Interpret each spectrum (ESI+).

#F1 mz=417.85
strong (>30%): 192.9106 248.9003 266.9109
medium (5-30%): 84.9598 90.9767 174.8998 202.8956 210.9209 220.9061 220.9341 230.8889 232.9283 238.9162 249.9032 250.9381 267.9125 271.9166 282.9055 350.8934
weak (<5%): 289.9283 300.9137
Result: Likely inorganic or metal-containing ion. Confidence 0.80. Observed at 790 s.

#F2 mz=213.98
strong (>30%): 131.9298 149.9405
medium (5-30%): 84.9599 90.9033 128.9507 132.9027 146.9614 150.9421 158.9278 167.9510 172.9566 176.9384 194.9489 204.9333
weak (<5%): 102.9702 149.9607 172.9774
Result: Likely inorganic or metal-containing ion. Confidence 0.80. Observed at 788 s.

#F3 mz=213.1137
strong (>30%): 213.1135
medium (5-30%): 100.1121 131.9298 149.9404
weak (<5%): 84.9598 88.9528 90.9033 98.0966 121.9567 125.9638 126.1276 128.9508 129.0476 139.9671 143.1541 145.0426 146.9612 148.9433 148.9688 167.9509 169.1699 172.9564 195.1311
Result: Likely inorganic or metal-containing ion. This scan alone may not settle the call. Confidence 0.78. Observed at 785 s.

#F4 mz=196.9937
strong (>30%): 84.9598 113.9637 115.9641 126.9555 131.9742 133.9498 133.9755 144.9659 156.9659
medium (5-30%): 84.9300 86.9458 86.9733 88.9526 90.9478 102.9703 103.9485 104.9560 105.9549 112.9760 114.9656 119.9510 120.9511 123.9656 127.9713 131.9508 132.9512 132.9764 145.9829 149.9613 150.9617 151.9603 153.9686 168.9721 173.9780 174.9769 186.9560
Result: Likely inorganic or metal-containing ion. Confidence 0.80. Observed at 791 s.

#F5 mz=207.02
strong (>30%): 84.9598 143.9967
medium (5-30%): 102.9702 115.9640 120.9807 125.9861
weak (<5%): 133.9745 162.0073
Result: Likely calcium adduct ion: CaC8H9NO3+. Confidence 0.66. Observed at 786 s.

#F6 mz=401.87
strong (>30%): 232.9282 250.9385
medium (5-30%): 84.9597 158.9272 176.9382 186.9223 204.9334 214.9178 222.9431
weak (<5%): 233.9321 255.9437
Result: Likely inorganic or metal-containing ion. Confidence 0.80. Observed at 790 s.

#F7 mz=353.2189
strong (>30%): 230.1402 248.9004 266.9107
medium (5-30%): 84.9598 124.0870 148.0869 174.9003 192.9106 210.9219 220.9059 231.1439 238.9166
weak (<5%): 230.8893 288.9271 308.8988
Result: Likely magnesium adduct ion: MgC13H35N3O4S+. This scan alone may not settle the call. Confidence 0.68. Observed at 790 s.

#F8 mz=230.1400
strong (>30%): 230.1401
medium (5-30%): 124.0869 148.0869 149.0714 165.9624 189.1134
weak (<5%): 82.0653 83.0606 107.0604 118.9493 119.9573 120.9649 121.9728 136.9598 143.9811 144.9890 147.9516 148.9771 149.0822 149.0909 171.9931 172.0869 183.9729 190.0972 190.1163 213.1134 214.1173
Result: Small ions: 172.0869 C10H10N3+, 149.0822 C7H9N4+, 148.0869 C8H10N3+, 124.0869 C6H10N3+, 107.0604 C6H7N2+, 83.0606 C4H7N2+, 82.0653 C5H8N+. Formula: undetermined. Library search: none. Observed at 784 s.

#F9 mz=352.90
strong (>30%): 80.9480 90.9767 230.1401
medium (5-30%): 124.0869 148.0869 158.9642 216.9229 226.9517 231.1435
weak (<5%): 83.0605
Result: Likely inorganic or metal-containing ion. This scan alone may not settle the call. Confidence 0.58. Observed at 784 s.

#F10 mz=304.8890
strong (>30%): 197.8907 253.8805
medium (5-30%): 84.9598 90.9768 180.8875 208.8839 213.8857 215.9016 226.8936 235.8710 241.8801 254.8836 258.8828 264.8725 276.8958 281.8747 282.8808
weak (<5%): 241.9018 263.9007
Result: Likely inorganic or metal-containing ion. Confidence 0.80. Observed at 793 s.

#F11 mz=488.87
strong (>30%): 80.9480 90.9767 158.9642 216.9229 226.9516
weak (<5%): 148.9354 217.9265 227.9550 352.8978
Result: Likely inorganic or metal-containing ion. Confidence 0.80. Observed at 784 s.

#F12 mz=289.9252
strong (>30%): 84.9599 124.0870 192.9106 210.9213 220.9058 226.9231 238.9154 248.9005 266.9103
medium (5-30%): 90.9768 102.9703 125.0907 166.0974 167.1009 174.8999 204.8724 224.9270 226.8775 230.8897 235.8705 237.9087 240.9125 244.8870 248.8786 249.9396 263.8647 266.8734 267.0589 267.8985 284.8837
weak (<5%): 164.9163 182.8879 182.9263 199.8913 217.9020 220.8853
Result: Likely inorganic or metal-containing ion. Confidence 0.80. Observed at 790 s.

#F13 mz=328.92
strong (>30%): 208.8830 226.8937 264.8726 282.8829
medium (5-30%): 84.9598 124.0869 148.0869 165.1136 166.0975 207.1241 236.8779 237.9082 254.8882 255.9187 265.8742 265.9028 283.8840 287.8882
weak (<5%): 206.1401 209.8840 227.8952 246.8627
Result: Likely inorganic or metal-containing ion. Confidence 0.80. Observed at 788 s.

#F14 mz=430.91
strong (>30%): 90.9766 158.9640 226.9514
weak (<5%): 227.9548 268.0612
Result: Likely inorganic or metal-containing ion. Confidence 0.80. Observed at 784 s.

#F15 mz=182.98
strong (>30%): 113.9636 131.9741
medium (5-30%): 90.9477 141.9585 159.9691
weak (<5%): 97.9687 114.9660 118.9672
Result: Likely inorganic or metal-containing ion. Confidence 0.80. Observed at 786 s.

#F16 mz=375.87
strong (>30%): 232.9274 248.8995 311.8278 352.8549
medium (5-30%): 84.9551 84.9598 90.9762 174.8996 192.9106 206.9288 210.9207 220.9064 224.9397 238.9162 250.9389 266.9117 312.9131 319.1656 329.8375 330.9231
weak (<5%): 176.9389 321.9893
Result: Likely inorganic or metal-containing ion. Confidence 0.80. Observed at 791 s.

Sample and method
Source given for the study: environmental samples
Acquired on: Q Exactive
Preparation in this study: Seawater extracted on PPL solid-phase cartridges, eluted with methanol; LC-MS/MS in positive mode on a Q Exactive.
This injection: extract: PPL solid-phase extraction; material: seawater dissolved organic matter; method: positive mode
Title: Marine DOM Hawaii K-Bay Survey
